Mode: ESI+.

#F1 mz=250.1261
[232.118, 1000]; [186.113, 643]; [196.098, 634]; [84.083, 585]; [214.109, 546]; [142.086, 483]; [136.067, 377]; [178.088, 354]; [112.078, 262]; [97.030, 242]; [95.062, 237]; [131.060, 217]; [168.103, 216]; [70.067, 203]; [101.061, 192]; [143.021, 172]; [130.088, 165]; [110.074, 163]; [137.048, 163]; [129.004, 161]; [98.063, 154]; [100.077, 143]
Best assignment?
Fragment formulas: 232.118 C10H18NO5+, 186.113 C9H16NO3+, 142.086 C7H12NO2+, 97.030 C5H5O2+. Likely formula C10H19NO6 ([M+H]+, ion C10H20NO6+). tR 16 s.

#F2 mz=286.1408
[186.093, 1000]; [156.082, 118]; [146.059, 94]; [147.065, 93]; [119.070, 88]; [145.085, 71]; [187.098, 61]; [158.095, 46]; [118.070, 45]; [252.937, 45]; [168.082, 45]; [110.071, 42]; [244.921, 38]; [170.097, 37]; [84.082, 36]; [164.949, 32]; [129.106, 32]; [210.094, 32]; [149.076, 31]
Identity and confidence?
Tentative composition C17H20NO3+. This scan alone may not settle the call. tR 151 s.

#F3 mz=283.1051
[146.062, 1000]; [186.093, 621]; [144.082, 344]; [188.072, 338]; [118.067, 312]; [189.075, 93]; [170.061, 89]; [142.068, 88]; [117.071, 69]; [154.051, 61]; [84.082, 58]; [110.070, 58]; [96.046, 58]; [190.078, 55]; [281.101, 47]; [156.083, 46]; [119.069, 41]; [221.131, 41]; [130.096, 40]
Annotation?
Main product ions: 188.072 C11H10NO2+, 170.061 C11H8NO+, 117.071 C9H9+. Composition C16H15N2O3+; not identified further. Much of the strong signal is not assigned to this ion. tR 152 s.

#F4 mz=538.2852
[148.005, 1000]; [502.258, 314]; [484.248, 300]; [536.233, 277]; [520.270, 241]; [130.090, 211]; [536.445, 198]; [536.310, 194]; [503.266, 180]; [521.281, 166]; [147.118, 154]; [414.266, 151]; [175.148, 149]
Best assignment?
Peaks explained: 520.270 C26H43NNaO6S+, 175.148 C13H19+, 148.005 C4H6NO3S+. Tentative composition C26H45NNaO7S+. Class: Steroids and steroid derivatives. tR 239 s.

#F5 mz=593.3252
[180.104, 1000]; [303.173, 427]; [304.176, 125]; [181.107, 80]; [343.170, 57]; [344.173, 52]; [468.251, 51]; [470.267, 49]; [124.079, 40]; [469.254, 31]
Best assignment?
Main product ions: 344.173 C22H22N3O+, 343.170 C24H23O2+, 303.173 C22H23O+. Composition C33H45N4O6+; not identified further. tR 323 s.

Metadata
Sample origin: Mus musculus
Instrument: maXis
Study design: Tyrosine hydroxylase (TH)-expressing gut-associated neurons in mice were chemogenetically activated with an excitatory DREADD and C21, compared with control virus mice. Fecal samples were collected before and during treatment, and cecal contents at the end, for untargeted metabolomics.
Preparation in this study: Samples extracted in 1:1 methanol/water with sulfamethazine, homogenized, dried and resuspended with sulfadimethoxine; C18 reversed-phase UHPLC-MS/MS on a Q-Exactive.
Material: feces
Time: day 5 of C21
Genotype: TH-Cre
Treatment: activating DREADD virus with C21
MassIVE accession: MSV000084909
